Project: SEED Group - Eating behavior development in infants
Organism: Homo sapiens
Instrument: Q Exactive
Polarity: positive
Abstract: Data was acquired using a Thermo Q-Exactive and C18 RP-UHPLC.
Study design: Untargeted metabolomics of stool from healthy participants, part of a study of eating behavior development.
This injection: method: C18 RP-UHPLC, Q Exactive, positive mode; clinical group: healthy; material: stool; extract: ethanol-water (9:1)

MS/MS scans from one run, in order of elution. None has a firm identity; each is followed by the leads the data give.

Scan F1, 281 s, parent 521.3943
• 81.070 = 251 <C6H9+>
• 84.081 = 406 <C5H10N+>
• 87.044 = 230 <C4H7O2+>
• 89.060 = 931
• 93.070 = 261 <C7H9+>
• 95.086 = 245 <C7H11+>
• 105.070 = 204 <C8H9+>
• 119.086 = 276 <C9H11+>
• 129.102 = 388 <C6H13N2O+>
• 130.086 = 522 <C6H12NO2+>
• 133.086 = 394
• 133.101 = 176
• 145.101 = 1000 <C11H13+>
• 147.113 = 229 <C6H15N2O2+>
• 159.117 = 396 <C12H15+>
• 205.122 = 496 <C13H17O2+>
• 503.386 = 326 <C30H51N2O4+>
• 521.395 = 322 <C30H53N2O5+ precursor>
ID: Ion C30H53N2O5+, likely [M+H]+ of C30H52N2O5; structure open. Class: Steroids and steroid derivatives. (p = 0.84)

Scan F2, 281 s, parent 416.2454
• 85.029 = 280 <C4H5O2+>
• 87.026 = 181 <C4H7S+>
• 89.060 = 773
• 95.086 = 182 <C7H11+>
• 109.101 = 224 <C8H13+>
• 113.042 = 196 <C6H9S+>
• 127.112 = 151 <C8H15O+>
• 133.086 = 383
• 135.117 = 155 <C10H15+>
• 159.117 = 154 <C12H15+>
• 169.105 = 482 <C10H17S+>
• 216.106 = 210 <C10H18NO2S+>
• 224.111 = 226 <C12H18NOS+>
• 242.121 = 741 <C12H20NO2S+>
• 270.116 = 149 <C13H20NO3S+>
• 288.126 = 1000 <C13H22NO4S+>
• 379.300 = 161
• 416.247 = 837 <C21H38NO5S+ precursor>
ID: Ion formula probably C21H38NO5S+. This scan alone may not settle the call. (p = 0.54)

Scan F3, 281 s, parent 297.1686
• 81.070 = 347 <C6H9+>
• 91.054 = 346 <C7H7+>
• 93.070 = 546 <C7H9+>
• 95.086 = 324 <C7H11+>
• 105.070 = 590 <C8H9+>
• 107.086 = 536 <C8H11+>
• 117.070 = 307 <C9H9+>
• 119.086 = 528 <C9H11+>
• 121.065 = 323 <C8H9O+>
• 131.086 = 542 <C10H11+>
• 133.101 = 333
• 135.081 = 267 <C9H11O+>
• 135.117 = 625 <C10H15+>
• 159.117 = 957 <C12H15+>
• 177.127 = 1000 <C12H17O+>
• 195.138 = 812 <C12H19O2+>
• 237.148 = 640 <C14H21O3+>
• 297.168 = 725 <C16H25O5+ precursor>
ID: Ion formula probably C16H25O5+. This spectrum alone may not be enough to confirm it. (p = 0.66)

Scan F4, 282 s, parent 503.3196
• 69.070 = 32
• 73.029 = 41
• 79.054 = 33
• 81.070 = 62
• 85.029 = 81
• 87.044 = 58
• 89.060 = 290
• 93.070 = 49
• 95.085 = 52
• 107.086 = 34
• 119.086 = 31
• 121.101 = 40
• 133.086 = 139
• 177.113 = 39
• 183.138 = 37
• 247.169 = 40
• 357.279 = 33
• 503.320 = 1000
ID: By mass alone: 121.101 C9H13+, 119.086 C9H11+, 107.086 C8H11+, 95.085 C7H11+, 93.070 C7H9+, 89.060 C4H9O2+, 87.044 C4H7O2+, 85.029 C4H5O2+, 81.070 C6H9+, 79.054 C6H7+, 73.029 C3H5O2+, 69.070 C5H9+. Ranked ion formulas (unconfirmed): C26H47O9+ 0.39.

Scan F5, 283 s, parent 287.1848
• 55.055 = 130 <C4H7+>
• 67.055 = 897 <C5H7+>
• 79.054 = 158 <C6H7+>
• 81.070 = 273 <C6H9+>
• 83.086 = 185 <C6H11+>
• 85.065 = 705 <C5H9O+>
• 93.070 = 397 <C7H9+>
• 95.086 = 436 <C7H11+>
• 107.086 = 518 <C8H11+>
• 109.101 = 1000 <C8H13+>
• 111.080 = 178 <C7H11O+>
• 121.101 = 170 <C9H13+>
• 134.045 = 197
• 149.133 = 521 <C11H17+>
• 167.143 = 119 <C11H19O+>
• 203.071 = 107
• 245.148 = 137
• 254.153 = 125
ID: Ion C15H27O5+, likely [M+H]+ of C15H26O5; structure open. (p = 0.74)

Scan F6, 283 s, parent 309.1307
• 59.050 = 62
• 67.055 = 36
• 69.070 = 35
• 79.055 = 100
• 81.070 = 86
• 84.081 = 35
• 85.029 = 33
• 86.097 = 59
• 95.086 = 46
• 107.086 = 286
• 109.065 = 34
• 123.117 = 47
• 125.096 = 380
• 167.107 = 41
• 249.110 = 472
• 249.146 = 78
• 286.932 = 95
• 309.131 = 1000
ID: Precursor loses C2H4O2 to 249.110. By mass alone: 125.096 C8H13O+, 123.117 C9H15+, 109.065 C7H9O+, 107.086 C8H11+, 95.086 C7H11+, 86.097 C5H12N+, 85.029 C4H5O2+, 84.081 C5H10N+, 81.070 C6H9+, 79.055 C6H7+, 69.070 C5H9+, 67.055 C5H7+, 59.050 C3H7O+.

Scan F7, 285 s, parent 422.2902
• 95.083 = 103
• 119.083 = 118
• 133.099 = 112
• 145.099 = 117
• 159.114 = 112
• 185.133 = 114 <C14H17+>
• 199.148 = 102 <C15H19+>
• 209.133 = 140 <C16H17+>
• 211.148 = 111 <C16H19+>
• 268.206 = 136
• 299.200 = 155
• 332.237 = 152 <C24H30N+>
• 350.248 = 383 <C24H32NO+>
• 351.230 = 156
• 368.259 = 1000 <C24H34NO2+>
• 369.246 = 123
• 386.269 = 986 <C24H36NO3+>
• 422.291 = 366 <C24H40NO5+ precursor>
ID: Ion C24H40NO5+, likely [M+H]+ of C24H39NO5; structure open. (p = 0.86).
Possible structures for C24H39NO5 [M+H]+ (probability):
6% CC(CCC(=O)O)C1CCC2C3C(O)CC4CC(O)CCC4(C)C3CC(=O)NC12C
6% CC(CCC(=O)O)C1CCC2C3C(=NO)CC4CC(O)CCC4(C)C3CC(O)C12C (in silico)
4% CC(CCC(=O)O)C1CCC2C3C(O)CC4CC(=NO)CCC4(C)C3CC(O)C12C (in silico)
84% something else

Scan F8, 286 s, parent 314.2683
• 60.081 = 72 <C3H10N+>
• 85.029 = 633 <C4H5O2+>
• 114.128 = 1000 <C7H16N+>
• 121.065 = 43 <C8H9O+>
• 195.186 = 49
• 255.159 = 59
ID: Ion formula probably C18H36NO3+. (p = 0.77)

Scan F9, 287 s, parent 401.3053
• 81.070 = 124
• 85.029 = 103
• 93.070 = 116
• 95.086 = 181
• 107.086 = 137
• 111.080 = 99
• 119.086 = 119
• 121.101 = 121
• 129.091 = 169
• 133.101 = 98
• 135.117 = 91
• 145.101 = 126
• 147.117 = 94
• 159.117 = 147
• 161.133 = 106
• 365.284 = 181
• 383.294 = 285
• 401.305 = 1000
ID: Precursor loses H2O to 383.294, 2 H2O to 365.284. By mass alone: 161.133 C12H17+, 159.117 C12H15+, 147.117 C11H15+, 145.101 C11H13+, 135.117 C10H15+, 129.091 C7H13O2+, 121.101 C9H13+, 119.086 C9H11+, 111.080 C7H11O+, 107.086 C8H11+, 95.086 C7H11+, 93.070 C7H9+, 85.029 C4H5O2+, 81.070 C6H9+.

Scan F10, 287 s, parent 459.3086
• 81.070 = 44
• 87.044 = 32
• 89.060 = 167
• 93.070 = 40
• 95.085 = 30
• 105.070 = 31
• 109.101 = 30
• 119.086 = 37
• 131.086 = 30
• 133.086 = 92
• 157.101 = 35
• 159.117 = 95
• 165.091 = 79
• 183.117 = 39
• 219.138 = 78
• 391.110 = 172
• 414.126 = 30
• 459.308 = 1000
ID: By mass alone: 159.117 C12H15+, 157.101 C12H13+, 131.086 C10H11+, 119.086 C9H11+, 109.101 C8H13+, 105.070 C8H9+, 95.085 C7H11+, 93.070 C7H9+, 89.060 C4H9O2+, 87.044 C4H7O2+, 81.070 C6H9+.

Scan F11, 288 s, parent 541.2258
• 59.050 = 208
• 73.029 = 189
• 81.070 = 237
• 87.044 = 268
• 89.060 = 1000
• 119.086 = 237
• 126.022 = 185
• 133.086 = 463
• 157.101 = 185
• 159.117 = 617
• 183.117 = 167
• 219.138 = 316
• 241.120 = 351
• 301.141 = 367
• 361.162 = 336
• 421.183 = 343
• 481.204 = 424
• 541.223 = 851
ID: Precursor loses C2H4O2 to 481.204, C6H12O6 to 361.162. By mass alone: 159.117 C12H15+, 157.101 C12H13+, 119.086 C9H11+, 89.060 C4H9O2+, 87.044 C4H7O2+, 81.070 C6H9+, 73.029 C3H5O2+, 59.050 C3H7O+.

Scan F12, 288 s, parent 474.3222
• 67.055 = 120 <C5H7+>
• 72.081 = 143 <C4H10N+>
• 81.070 = 225 <C6H9+>
• 87.044 = 180 <C4H7O2+>
• 89.060 = 276
• 93.070 = 155 <C7H9+>
• 95.086 = 259 <C7H11+>
• 105.070 = 132 <C8H9+>
• 107.086 = 148 <C8H11+>
• 109.101 = 160 <C8H13+>
• 118.086 = 116 <C5H12NO2+>
• 131.086 = 132 <C10H11+>
• 145.102 = 146 <C11H13+>
• 165.091 = 290 <C10H13O2+>
• 205.123 = 122 <C13H17O2+>
• 439.287 = 117
• 456.312 = 314 <C28H42NO4+>
• 474.323 = 1000 <C28H44NO5+ precursor>
ID: Ion formula probably C28H44NO5+. (p = 0.63)

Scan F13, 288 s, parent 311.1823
• 67.055 = 81 <C5H7+>
• 69.070 = 31 <C5H9+>
• 81.070 = 123 <C6H9+>
• 83.086 = 29 <C6H11+>
• 85.065 = 47 <C5H9O+>
• 95.086 = 303 <C7H11+>
• 99.080 = 57 <C6H11O+>
• 107.085 = 34 <C8H11+>
• 109.101 = 219 <C8H13+>
• 113.096 = 69 <C7H13O+>
• 119.086 = 27 <C9H11+>
• 151.148 = 65 <C11H19+>
• 169.159 = 73 <C11H21O+>
• 191.141 = 38 <C11H20NaO+>
• 251.125 = 73 <C12H20NaO4+>
• 251.161 = 206 <C13H24NaO3+>
• 275.200 = 40
• 311.182 = 1000 <C15H28NaO5+ precursor>
ID: Ion C15H28NaO5+, likely [M+Na]+ of C15H28O5; structure open. This scan alone may not settle the call. (p = 0.76)

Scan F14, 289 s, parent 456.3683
• 95.086 = 112 <C7H11+>
• 107.086 = 83 <C8H11+>
• 111.080 = 92 <C7H11O+>
• 129.091 = 317 <C7H13O2+>
• 135.117 = 84 <C10H15+>
• 145.101 = 113 <C11H13+>
• 147.117 = 84 <C11H15+>
• 159.117 = 102 <C12H15+>
• 161.133 = 87 <C12H17+>
• 213.164 = 92 <C16H21+>
• 227.180 = 99 <C17H23+>
• 253.195 = 136
• 323.273 = 107 <C24H35+>
• 349.289 = 169
• 367.300 = 195 <C26H39O+>
• 385.310 = 1000 <C26H41O2+>
• 386.314 = 137
• 403.321 = 258 <C26H43O3+>
ID: Tentatively CC(O)C(O)CCC(C)C1CCC2C3C(O)CC4CC(O)CCC4(C)C3CC(O)C12C or a related isomer (C26H46O5, [M+NH4]+). (p = 0.52).
Possible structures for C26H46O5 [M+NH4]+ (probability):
22% CC(O)C(O)CCC(C)C1CCC2C3C(O)CC4CC(O)CCC4(C)C3CC(O)C12C
13% CC(CCC(O)CCO)C1CCC2C3C(O)CC4CC(O)CCC4(C)C3CC(O)C12C
65% something else

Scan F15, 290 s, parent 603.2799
• 87.044 = 101 <C4H7O2+>
• 89.060 = 353
• 133.086 = 178
• 148.076 = 273 <C9H10NO+>
• 166.086 = 952 <C9H12NO2+>
• 227.118 = 193 <C14H15N2O+>
• 243.113 = 122 <C14H15N2O2+>
• 269.128 = 136 <C16H17N2O2+>
• 285.123 = 161 <C16H17N2O3+>
• 286.126 = 104 <C11H18N4O5+•>
• 287.139 = 875 <C16H19N2O3+>
• 291.170 = 149 <C16H23N2O3+>
• 299.138 = 824 <C17H19N2O3+>
• 300.142 = 940 <C12H20N4O5+•>
• 301.153 = 1000 <C17H21N2O3+>
• 302.158 = 123
• 303.134 = 197 <C16H19N2O4+>
• 304.136 = 136 <C11H20N4O6+•>
ID: Ion formula probably C33H39N4O7+. (p = 0.59)

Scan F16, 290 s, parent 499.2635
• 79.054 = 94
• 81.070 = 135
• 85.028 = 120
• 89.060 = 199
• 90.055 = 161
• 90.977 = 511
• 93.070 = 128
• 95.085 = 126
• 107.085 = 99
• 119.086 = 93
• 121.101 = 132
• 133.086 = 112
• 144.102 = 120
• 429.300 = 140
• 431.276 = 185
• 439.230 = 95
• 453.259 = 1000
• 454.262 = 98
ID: Precursor loses CH2O2 to 453.259. By mass alone: 144.102 C7H14NO2+, 121.101 C9H13+, 119.086 C9H11+, 107.085 C8H11+, 95.085 C7H11+, 93.070 C7H9+, 90.055 C3H8NO2+, 89.060 C4H9O2+, 85.028 C4H5O2+, 81.070 C6H9+, 79.054 C6H7+.

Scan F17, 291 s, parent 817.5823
• 79.054 = 170 <C6H7+>
• 81.034 = 267 <C5H5O+>
• 81.070 = 146 <C6H9+>
• 83.049 = 158 <C5H7O+>
• 87.044 = 118 <C4H7O2+>
• 89.060 = 319
• 91.054 = 113 <C7H7+>
• 93.070 = 123 <C7H9+>
• 95.049 = 121 <C6H7O+>
• 105.070 = 123 <C8H9+>
• 131.086 = 138 <C10H11+>
• 133.086 = 175
• 159.117 = 199 <C12H15+>
• 161.132 = 113 <C12H17+>
• 337.252 = 153 <C24H33O+>
• 355.263 = 1000 <C24H35O2+>
• 356.266 = 112
• 373.274 = 699 <C24H37O3+>
ID: Ion formula C48H81O10+; adduct and structure open. This scan alone may not settle the call. (p = 0.98).
Possible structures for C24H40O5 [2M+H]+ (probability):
30% cholic acid, CC(CCC(=O)O)C1CCC2C3C(O)CC4CC(O)CCC4(C)C3CC(O)C12C
5% Cygnocholic acid, CC(CCC(=O)O)C1CC(O)C2C3C(O)CC4CC(O)CCC4(C)C3CCC12C
4% avicholic acid, CC(CCC(=O)O)C1C(O)CC2C3C(O)CC4CC(O)CCC4(C)C3CCC21C
4% CC(CCC(=O)O)C1CCC2C3C(O)CC4CC(O)CCC4(C)C3C(O)CC12C
4% 1beta,3alpha,7alpha-Trihydroxy-5beta-cholan-24-oic Acid, CC(CCC(=O)O)C1CCC2C3C(O)CC4CC(O)CC(O)C4(C)C3CCC12C
53% something else

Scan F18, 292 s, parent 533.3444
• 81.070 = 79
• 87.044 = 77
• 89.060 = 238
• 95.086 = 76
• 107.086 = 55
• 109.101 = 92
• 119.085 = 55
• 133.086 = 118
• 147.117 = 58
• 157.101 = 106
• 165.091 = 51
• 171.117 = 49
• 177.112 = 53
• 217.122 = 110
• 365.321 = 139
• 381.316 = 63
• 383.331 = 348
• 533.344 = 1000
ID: By mass alone: 171.117 C13H15+, 157.101 C12H13+, 147.117 C11H15+, 119.085 C9H11+, 109.101 C8H13+, 107.086 C8H11+, 95.086 C7H11+, 89.060 C4H9O2+, 87.044 C4H7O2+, 81.070 C6H9+.

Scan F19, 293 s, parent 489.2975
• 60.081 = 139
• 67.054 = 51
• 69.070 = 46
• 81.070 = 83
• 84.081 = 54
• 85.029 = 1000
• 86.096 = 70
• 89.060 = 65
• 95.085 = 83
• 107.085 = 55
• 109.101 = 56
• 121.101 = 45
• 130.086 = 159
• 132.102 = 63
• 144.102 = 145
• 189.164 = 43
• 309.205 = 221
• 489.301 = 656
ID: By mass alone: 144.102 C7H14NO2+, 132.102 C6H14NO2+, 130.086 C6H12NO2+, 109.101 C8H13+, 107.085 C8H11+, 95.085 C7H11+, 89.060 C4H9O2+, 86.096 C5H12N+, 85.029 C4H5O2+, 84.081 C5H10N+, 81.070 C6H9+, 67.054 C5H7+, 60.081 C3H10N+.

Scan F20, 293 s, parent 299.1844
• 67.055 = 64 <C5H7+>
• 79.054 = 218 <C6H7+>
• 81.070 = 188 <C6H9+>
• 93.070 = 316 <C7H9+>
• 95.086 = 143 <C7H11+>
• 105.070 = 321 <C8H9+>
• 107.086 = 97 <C8H11+>
• 109.101 = 124 <C8H13+>
• 119.086 = 249 <C9H11+>
• 121.101 = 1000 <C9H13+>
• 123.080 = 91 <C8H11O+>
• 125.096 = 113 <C8H13O+>
• 133.101 = 339
• 135.117 = 87 <C10H15+>
• 161.133 = 821 <C12H17+>
• 162.136 = 46
• 179.143 = 131 <C12H19O+>
• 239.164 = 56 <C14H23O3+>
ID: Ion C16H27O5+, likely [M+H]+ of C16H26O5; structure open. (p = 0.75)

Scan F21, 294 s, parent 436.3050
• 335.237 = 140 <C24H31O+>
• 353.248 = 383 <C24H33O2+>
• 354.251 = 42
• 371.258 = 1000 <C24H35O3+>
• 372.262 = 107
ID: Ion formula probably C25H42NO5+. This scan alone may not settle the call. (p = 0.86)

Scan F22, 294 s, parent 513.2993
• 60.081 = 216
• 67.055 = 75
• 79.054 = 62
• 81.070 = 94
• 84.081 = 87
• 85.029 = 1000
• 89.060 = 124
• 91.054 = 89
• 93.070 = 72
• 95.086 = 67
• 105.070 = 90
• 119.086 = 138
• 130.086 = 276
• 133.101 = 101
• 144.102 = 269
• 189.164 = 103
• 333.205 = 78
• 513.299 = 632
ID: By mass alone: 144.102 C7H14NO2+, 130.086 C6H12NO2+, 119.086 C9H11+, 105.070 C8H9+, 95.086 C7H11+, 93.070 C7H9+, 91.054 C7H7+, 89.060 C4H9O2+, 85.029 C4H5O2+, 84.081 C5H10N+, 81.070 C6H9+, 79.054 C6H7+, 67.055 C5H7+, 60.081 C3H10N+. Ranked ion formulas (unconfirmed): C26H45N2O6S+ 0.47.

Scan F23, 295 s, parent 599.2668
• 81.070 = 331 <C6H9+>
• 83.049 = 930 <C5H7O+>
• 89.060 = 540 <C4H9O2+>
• 91.054 = 301 <C7H7+>
• 93.070 = 358 <C7H9+>
• 95.086 = 328 <C7H11+>
• 105.070 = 324 <C8H9+>
• 117.070 = 327 <C9H9+>
• 119.085 = 303 <C9H11+>
• 129.070 = 308 <C10H9+>
• 131.086 = 362 <C10H11+>
• 143.085 = 393 <C11H11+>
• 145.101 = 338 <C11H13+>
• 157.101 = 437 <C12H13+>
• 173.133 = 322 <C13H17+>
• 217.159 = 940 <C15H21O+>
• 539.245 = 563 <C25H40NaO11+>
• 599.264 = 1000 <C27H44NaO13+ precursor>
ID: Ion formula probably C27H44NaO13+. This ion alone may not settle the call. (p = 0.69)

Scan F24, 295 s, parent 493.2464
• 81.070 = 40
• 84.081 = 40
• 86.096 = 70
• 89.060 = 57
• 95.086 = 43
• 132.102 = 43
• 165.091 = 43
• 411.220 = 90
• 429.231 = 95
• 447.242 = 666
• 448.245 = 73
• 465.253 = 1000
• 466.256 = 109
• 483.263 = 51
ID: Precursor loses CO to 465.253, CH2O2 to 447.242. By mass alone: 89.060 C4H9O2+, 86.096 C5H12N+.

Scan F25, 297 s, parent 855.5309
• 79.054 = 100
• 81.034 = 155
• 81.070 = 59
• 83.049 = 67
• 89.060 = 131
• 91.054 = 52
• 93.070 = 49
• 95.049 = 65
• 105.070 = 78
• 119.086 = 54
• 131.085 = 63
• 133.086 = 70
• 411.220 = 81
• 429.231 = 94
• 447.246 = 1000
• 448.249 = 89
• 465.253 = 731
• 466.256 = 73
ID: By mass alone: 131.085 C10H11+, 119.086 C9H11+, 105.070 C8H9+, 95.049 C6H7O+, 91.054 C7H7+, 89.060 C4H9O2+, 83.049 C5H7O+, 81.070 C6H9+, 81.034 C5H5O+, 79.054 C6H7+.
